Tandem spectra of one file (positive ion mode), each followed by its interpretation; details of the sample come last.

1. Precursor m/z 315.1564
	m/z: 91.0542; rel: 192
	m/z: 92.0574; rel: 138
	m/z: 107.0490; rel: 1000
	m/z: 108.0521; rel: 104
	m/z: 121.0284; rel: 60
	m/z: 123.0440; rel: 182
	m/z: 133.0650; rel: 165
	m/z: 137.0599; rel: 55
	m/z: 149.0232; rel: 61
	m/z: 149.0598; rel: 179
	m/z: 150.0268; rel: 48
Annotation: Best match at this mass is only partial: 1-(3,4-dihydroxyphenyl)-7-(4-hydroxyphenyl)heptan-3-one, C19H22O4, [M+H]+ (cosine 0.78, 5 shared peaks). RT = 618 s

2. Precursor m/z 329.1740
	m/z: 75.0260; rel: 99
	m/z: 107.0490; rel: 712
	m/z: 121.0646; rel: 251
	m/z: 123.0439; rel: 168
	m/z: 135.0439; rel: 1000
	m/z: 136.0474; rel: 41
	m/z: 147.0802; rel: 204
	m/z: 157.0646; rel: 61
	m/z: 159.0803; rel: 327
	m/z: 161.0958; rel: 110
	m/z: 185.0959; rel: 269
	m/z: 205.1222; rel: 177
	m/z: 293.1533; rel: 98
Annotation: Unknown. RT = 614 s

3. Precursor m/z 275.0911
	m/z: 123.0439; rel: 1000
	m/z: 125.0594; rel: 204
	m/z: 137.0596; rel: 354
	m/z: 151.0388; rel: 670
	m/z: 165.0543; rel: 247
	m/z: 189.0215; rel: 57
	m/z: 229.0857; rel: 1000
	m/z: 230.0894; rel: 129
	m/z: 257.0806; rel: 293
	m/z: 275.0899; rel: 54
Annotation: Unassigned. RT = 610 s

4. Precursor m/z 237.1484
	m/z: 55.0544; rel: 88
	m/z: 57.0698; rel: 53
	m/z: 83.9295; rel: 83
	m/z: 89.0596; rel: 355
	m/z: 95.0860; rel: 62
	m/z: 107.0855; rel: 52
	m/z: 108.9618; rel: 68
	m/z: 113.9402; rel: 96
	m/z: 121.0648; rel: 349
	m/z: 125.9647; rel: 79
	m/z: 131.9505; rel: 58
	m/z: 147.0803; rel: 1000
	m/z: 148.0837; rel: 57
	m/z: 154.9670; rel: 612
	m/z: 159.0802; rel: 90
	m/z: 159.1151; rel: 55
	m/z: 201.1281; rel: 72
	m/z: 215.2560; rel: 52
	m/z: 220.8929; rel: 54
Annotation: By mass alone: 95.0860 C7H11+, 89.0596 C4H9O2+, 57.0698 C4H9+, 55.0544 C4H7+. Commonly read as 89.0596 (polyethylene glycol unit), though other structures fit. RT = 615 s

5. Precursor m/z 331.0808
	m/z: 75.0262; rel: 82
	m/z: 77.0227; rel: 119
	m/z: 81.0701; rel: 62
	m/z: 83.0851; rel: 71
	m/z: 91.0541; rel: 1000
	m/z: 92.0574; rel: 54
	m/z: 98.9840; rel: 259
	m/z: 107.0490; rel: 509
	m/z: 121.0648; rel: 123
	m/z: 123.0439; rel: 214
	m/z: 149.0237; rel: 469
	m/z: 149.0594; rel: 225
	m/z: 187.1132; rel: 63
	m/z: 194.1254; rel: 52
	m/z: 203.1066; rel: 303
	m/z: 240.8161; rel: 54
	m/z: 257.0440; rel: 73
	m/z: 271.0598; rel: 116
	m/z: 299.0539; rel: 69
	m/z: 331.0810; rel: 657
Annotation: By mass alone: 83.0851 C6H11+, 77.0227 C2H5O3+. RT = 612 s

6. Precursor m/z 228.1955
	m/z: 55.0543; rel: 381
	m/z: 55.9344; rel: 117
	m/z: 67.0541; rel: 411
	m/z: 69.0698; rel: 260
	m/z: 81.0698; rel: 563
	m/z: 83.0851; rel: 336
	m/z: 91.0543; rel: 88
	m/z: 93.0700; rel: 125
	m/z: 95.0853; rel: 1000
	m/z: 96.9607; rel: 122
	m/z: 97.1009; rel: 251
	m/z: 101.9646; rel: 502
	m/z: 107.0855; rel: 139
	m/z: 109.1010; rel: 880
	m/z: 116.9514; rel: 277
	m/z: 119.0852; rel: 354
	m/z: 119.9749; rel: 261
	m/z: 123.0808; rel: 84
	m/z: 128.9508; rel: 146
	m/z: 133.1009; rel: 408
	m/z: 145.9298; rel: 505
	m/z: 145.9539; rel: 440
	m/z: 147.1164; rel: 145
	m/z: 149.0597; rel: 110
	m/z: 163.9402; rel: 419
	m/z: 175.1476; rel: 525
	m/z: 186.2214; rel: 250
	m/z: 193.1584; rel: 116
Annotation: By mass alone: 97.1009 C7H13+, 83.0851 C6H11+, 69.0698 C5H9+, 55.0543 C4H7+. RT = 609 s

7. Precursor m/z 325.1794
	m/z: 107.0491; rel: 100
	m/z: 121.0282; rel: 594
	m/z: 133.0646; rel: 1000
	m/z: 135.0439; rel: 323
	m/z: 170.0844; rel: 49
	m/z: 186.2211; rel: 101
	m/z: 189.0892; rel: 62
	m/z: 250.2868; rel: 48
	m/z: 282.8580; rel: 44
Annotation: No confident match or formula. RT = 611 s

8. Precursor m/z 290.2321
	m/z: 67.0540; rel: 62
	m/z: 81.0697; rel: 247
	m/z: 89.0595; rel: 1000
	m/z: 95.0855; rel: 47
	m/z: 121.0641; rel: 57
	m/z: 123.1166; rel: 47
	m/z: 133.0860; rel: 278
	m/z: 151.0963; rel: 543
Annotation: By mass alone: 89.0595 C4H9O2+. Commonly read as 89.0595 (polyethylene glycol unit), though other structures fit. RT = 617 s

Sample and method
Listed for the study as a whole: Bacteria, Fungi
Acquired on: Q Exactive Plus
Preparation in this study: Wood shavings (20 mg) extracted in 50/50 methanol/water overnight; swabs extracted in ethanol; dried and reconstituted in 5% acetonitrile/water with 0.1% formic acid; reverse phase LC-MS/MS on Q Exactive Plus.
Sample: extract: ethanol swab extract; method: reverse phase LC-MS/MS, Q Exactive Plus; material: surface swab extract (ethanol) of wetted wood coupon
Data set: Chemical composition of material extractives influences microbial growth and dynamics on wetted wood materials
Keywords: metabolomics, built environment, wood
